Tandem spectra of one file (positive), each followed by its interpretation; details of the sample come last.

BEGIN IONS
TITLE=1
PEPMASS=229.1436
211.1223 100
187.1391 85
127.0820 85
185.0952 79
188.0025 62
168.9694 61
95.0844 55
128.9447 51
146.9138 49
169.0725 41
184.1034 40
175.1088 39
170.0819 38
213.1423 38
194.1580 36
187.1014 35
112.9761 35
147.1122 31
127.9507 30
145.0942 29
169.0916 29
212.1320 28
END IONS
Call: Tentative composition C12H21O4+. The call may need more than this one scan. Retention time: 5 s.

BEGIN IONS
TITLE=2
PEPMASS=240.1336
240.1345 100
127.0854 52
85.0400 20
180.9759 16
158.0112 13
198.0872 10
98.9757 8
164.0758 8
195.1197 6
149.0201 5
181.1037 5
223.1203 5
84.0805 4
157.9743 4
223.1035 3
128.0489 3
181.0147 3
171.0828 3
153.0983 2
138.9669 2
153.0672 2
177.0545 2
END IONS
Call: Neutral losses: C3H6 to 198.0872. By mass alone: 85.0400 C3H5N2O+, 84.0805 C5H10N+. Retention time: 6 s.

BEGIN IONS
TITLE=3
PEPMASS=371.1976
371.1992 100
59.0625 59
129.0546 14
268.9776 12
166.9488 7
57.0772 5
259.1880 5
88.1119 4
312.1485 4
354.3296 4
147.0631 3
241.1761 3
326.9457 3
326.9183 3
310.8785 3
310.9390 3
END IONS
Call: By mass alone: 129.0546 C6H9O3+, 88.1119 C5H14N+. Retention time: 7 s.

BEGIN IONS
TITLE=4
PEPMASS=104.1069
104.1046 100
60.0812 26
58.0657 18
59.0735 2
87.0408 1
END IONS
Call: Neutral losses: C2H6O to 58.0657. Candidate ion formulas, none certain: C5H14NO+ 0.68. Under C5H14NO+: fragment formulas: 60.0812 C3H10N+, 58.0657 C3H8N+. Retention time: 22 s.

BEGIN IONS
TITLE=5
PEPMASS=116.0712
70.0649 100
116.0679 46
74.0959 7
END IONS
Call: Likely Proline, O=C(O)C1CCCN1 (C5H9NO2, [M+H]+). Estimated probability 0.79. Retention time: 24 s.
Peak assignments: 70.0649 = C4H8N+ pyrrolinium (proline/pyrrolidine immonium)
Possible structures for C5H9NO2 [M+H]+ (probability): Proline, O=C(O)C1CCCN1: 79%; 2-(prop-1-enylamino)acetic acid, CC=CNCC(=O)O: 3%; none of these: 18%

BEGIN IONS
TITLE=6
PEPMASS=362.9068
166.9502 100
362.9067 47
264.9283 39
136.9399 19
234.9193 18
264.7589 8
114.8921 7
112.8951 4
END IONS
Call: Likely inorganic or metal-containing ion. Estimated probability 0.80. Retention time: 25 s.

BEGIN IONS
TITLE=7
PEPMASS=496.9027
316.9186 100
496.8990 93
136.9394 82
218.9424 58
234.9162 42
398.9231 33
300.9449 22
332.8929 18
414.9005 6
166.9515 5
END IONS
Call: Likely inorganic or metal-containing ion. Estimated probability 0.80. Retention time: 26 s.

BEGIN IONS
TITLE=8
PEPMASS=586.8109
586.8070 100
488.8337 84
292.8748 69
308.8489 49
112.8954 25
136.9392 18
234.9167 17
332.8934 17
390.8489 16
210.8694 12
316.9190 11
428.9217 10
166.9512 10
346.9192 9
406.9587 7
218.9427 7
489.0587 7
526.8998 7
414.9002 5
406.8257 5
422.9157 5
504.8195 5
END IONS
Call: Likely inorganic or metal-containing ion. Estimated probability 0.80. Retention time: 26 s.

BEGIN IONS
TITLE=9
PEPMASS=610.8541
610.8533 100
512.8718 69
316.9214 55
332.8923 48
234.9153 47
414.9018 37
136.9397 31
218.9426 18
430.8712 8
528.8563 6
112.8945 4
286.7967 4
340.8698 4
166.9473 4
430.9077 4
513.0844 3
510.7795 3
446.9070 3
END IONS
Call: Likely inorganic or metal-containing ion. Estimated probability 0.80. Retention time: 26 s.

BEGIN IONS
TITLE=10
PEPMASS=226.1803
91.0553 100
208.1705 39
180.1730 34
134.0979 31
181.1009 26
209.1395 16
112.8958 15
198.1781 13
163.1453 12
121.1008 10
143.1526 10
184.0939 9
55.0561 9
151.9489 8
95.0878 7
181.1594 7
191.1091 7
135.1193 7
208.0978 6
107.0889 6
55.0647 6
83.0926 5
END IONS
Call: Tentative composition C13H24NO2+. Retention time: 27 s.

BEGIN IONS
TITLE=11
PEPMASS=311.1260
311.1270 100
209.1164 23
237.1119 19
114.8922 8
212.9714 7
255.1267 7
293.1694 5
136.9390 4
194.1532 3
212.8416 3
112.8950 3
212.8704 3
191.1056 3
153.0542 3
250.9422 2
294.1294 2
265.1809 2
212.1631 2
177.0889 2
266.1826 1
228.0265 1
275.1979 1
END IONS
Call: Tentative composition C19H19O4+. The call may need more than this one scan. Retention time: 28 s.

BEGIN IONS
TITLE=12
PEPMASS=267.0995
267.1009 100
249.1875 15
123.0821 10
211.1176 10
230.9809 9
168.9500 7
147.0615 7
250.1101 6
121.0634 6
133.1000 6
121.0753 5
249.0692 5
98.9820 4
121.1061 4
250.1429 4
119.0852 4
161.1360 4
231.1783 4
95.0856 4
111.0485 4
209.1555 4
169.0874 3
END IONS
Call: Tentative composition C12H20KO4+. This ion alone may not settle the call. Retention time: 30 s.

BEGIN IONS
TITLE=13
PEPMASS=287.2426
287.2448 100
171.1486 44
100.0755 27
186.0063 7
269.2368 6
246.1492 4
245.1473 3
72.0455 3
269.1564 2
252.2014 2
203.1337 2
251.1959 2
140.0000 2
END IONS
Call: [M+H]+ of C14H30N4O2; best candidate, uncertain: N1,N12-Diacetylspermine, CC(=O)NCCCNCCCCNCCCNC(C)=O. A better scan would help confirm this. Estimated probability 0.53. Retention time: 33 s.
Peak assignments: 287.2448 = C14H31N4O2+ precursor; 171.1486 = C9H19N2O+; 100.0755 = C5H10NO+
Possible structures for C14H30N4O2 [M+H]+ (probability): N1,N12-Diacetylspermine, CC(=O)NCCCNCCCCNCCCNC(C)=O: 53%; none of these: 47%

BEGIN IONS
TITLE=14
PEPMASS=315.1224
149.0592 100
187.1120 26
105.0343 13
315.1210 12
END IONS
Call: Likely Diethylene glycol dibenzoate, O=C(OCCOCCOC(=O)c1ccccc1)c1ccccc1 (C18H18O5, [M+H]+). Estimated probability 0.86. Retention time: 41 s.
Peak assignments: 315.1210 = C18H19O5+ precursor; 187.1120 = C13H15O+; 149.0592 = C9H9O2+; 105.0343 = C7H5O+ benzoyl
Possible structures for C18H18O5 [M+H]+ (probability): Diethylene glycol dibenzoate, O=C(OCCOCCOC(=O)c1ccccc1)c1ccccc1: 86%; none of these: 14%

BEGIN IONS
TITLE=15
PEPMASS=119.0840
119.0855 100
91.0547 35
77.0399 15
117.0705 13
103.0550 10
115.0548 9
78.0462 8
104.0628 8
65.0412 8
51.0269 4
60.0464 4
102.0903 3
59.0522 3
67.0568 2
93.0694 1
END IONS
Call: By mass alone: 91.0547 C7H7+. Possible markers: 91.0547 (benzyl or tropylium). Retention time: 42 s.

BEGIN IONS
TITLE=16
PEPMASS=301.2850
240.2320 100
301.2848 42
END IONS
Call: Likely lauramidopropyl dimethylamine oxide, CCCCCCCCCCCC(=O)NCCC[N+](C)(C)[O-] or a close isomer (C17H36N2O2, [M+H]+). Estimated probability 0.77. Retention time: 45 s.
Peak assignments: 301.2848 = C17H37N2O2+ precursor; 240.2320 = C15H30NO+ loss of C2H7NO
Possible structures for C17H36N2O2 [M+H]+ (probability): lauramidopropyl dimethylamine oxide, CCCCCCCCCCCC(=O)NCCC[N+](C)(C)[O-]: 77%; none of these: 23%

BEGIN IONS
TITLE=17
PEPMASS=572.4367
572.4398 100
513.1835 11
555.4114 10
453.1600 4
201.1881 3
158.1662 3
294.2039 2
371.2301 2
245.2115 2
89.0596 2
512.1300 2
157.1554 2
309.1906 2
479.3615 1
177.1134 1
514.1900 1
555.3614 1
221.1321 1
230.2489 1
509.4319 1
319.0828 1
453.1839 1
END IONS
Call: Neutral losses: NH3 to 555.4114. By mass alone: 89.0596 C4H9O2+. Possible markers: 89.0596 (polyethylene glycol unit). Retention time: 49 s.

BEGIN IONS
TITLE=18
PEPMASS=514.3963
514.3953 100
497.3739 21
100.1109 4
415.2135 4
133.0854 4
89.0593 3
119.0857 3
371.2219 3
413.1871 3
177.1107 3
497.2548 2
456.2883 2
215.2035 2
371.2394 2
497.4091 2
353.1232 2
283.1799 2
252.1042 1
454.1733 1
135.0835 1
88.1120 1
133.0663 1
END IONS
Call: By mass alone: 119.0857 C9H11+, 89.0593 C4H9O2+, 88.1120 C5H14N+. Possible markers: 89.0593 (polyethylene glycol unit). Retention time: 57 s.

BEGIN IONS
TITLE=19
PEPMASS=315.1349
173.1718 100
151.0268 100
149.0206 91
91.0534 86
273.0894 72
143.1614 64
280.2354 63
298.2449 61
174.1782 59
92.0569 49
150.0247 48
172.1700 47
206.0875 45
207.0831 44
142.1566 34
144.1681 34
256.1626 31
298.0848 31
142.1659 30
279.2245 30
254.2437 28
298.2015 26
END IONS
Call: By mass alone: 91.0534 C7H7+. Possible markers: 91.0534 (benzyl or tropylium). Retention time: 60 s.

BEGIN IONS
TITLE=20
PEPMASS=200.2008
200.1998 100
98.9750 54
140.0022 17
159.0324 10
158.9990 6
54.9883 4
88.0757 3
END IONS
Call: Tentative composition C12H26NO+. The call may need more than this one scan. Retention time: 63 s.

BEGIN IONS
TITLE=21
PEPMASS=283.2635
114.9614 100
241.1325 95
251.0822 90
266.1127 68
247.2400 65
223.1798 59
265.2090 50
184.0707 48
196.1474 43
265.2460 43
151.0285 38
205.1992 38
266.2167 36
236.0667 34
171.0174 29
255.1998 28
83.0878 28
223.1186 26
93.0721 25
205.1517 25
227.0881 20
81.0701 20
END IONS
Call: By mass alone: 81.0701 C6H9+. Retention time: 63 s.

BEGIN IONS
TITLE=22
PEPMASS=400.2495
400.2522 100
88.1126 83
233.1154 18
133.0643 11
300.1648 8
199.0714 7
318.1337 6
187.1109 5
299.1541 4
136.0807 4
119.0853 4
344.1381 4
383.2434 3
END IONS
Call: By mass alone: 119.0853 C9H11+, 88.1126 C5H14N+. Retention time: 64 s.

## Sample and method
Organism or sample type: Homo sapiens
Material: cultured hepatoma cells
Method: positive mode QTOF lipidomics
Treatment: oleic acid 200 uM
Medium: delipidated serum DMEM
Genotype: GCKR wild-type overexpression
Strain: HuH-7 Lok
Time: 24 h
Data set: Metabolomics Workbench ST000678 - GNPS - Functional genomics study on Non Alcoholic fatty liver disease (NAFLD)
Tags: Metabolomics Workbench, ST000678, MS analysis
